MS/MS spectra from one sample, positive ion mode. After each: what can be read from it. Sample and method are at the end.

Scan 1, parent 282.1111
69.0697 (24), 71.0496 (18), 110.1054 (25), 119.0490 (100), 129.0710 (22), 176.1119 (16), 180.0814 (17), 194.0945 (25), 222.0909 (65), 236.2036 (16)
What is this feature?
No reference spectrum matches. No formula scored well. Losses from the precursor: C2H4O2 to 222.0909. Fragments with one fitting formula: 71.0496 C4H7O+, 69.0697 C5H9+.

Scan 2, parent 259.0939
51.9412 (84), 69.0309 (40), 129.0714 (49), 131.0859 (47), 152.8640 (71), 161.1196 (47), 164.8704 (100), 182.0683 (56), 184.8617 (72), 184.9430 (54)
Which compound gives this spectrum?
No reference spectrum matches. No formula scored well. Fragments with one fitting formula: 131.0859 C10H11+.

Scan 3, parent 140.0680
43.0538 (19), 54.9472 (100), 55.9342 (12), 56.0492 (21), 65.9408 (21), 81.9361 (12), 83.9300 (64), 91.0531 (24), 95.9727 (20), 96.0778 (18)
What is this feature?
Reads as inorganic or metal-containing ion.

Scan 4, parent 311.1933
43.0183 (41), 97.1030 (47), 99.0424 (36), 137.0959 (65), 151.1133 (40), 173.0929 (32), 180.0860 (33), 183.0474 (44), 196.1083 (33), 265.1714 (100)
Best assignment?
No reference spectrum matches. No formula scored well. Fragments with one fitting formula: 43.0183 C2H3O+.

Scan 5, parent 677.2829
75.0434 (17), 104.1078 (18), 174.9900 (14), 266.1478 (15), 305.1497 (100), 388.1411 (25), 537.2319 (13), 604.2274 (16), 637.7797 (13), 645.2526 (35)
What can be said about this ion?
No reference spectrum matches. No formula scored well. Losses from the precursor: CH4O to 645.2526. Fragments with one fitting formula: 104.1078 C5H14NO+, 75.0434 C3H7O2+. Possible markers: 104.1078 (choline).

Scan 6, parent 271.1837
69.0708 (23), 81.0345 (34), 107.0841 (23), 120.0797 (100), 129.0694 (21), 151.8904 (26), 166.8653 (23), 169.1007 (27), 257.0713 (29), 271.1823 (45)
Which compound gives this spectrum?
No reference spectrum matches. Tentative formulas, best first: C14H27N2OS+ 0.29. Fragments with one fitting formula: 81.0345 C5H5O+, 69.0708 C5H9+.

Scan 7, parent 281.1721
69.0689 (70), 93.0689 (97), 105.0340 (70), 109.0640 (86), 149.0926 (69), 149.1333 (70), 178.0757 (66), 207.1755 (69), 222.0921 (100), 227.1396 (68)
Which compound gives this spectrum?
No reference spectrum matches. No formula scored well. Losses from the precursor: 3 H2O to 227.1396. Fragments with one fitting formula: 69.0689 C5H9+.

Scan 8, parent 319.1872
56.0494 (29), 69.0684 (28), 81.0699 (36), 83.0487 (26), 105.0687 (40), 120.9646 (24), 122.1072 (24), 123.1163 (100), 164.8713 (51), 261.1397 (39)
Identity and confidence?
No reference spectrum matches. No formula scored well. Fragments with one fitting formula: 123.1163 C9H15+, 81.0699 C6H9+, 56.0494 C3H6N+.

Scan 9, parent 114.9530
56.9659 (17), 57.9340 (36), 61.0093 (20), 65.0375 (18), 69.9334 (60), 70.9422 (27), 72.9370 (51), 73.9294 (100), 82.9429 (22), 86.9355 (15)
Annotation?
Reads as inorganic or metal-containing ion.

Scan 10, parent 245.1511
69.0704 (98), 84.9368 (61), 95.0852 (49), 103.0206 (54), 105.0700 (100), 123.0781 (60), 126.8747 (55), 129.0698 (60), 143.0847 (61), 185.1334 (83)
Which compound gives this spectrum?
The ion at 123.0781 would be the monomer if this is a proton-bound dimer. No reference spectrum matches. No formula scored well. Fragments with one fitting formula: 105.0700 C8H9+, 95.0852 C7H11+, 69.0704 C5H9+.

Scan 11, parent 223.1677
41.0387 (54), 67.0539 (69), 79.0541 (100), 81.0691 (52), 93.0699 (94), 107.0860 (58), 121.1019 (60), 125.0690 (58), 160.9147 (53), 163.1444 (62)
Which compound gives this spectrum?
Best ion formula, uncertain: C14H23O2+. The call may need more than this one scan.
Peaks:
  121.1019 C9H13+
  107.0860 C8H11+
  93.0699 C7H9+
  81.0691 C6H9+
  79.0541 C6H7+
  67.0539 C5H7+
  41.0387 C3H5+

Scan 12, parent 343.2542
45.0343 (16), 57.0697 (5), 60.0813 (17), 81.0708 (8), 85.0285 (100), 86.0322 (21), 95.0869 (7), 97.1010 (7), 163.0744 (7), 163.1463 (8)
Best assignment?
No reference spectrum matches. No formula scored well. Fragments with one fitting formula: 97.1010 C7H13+, 85.0285 C4H5O2+, 81.0708 C6H9+, 60.0813 C3H10N+, 57.0697 C4H9+, 45.0343 C2H5O+. Possible markers: 85.0285 (the acylcarnitine marker).

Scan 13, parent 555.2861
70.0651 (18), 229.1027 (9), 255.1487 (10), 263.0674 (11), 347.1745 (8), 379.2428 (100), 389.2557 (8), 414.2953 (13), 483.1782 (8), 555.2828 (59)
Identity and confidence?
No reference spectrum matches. No formula scored well. Fragments with one fitting formula: 70.0651 C4H8N+. Possible markers: 70.0651 (proline immonium).

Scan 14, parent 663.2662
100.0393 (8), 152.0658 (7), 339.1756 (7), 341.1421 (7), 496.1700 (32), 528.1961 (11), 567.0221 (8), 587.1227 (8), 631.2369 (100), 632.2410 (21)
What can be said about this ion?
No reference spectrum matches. No formula scored well. Losses from the precursor: CH4O to 631.2369. Fragments with one fitting formula: 100.0393 C4H6NO2+.

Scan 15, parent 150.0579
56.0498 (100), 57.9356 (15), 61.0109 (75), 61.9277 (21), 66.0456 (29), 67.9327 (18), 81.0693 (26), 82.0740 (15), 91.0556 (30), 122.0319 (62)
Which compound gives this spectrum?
[M+H]+ of C5H11NO2S; best candidate, uncertain: Methionine, CSCCC(N)C(=O)O.
Ranked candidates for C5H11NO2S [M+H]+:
  Methionine, CSCCC(N)C(=O)O, p=56%
  1-aci-nitro-omega-(methylsulfanyl)alkane, CSCCCC=[N+]([O-])O, p=5%
  none of these, p=39%
Peaks:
  61.0109 C2H5S+ (loss of C3H7NO2)
  56.0498 C3H6N+ (loss of C2H6O2S)

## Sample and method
Sample origin: Homo sapiens
Acquired on: 6545 Q-TOF LC/MS
Project: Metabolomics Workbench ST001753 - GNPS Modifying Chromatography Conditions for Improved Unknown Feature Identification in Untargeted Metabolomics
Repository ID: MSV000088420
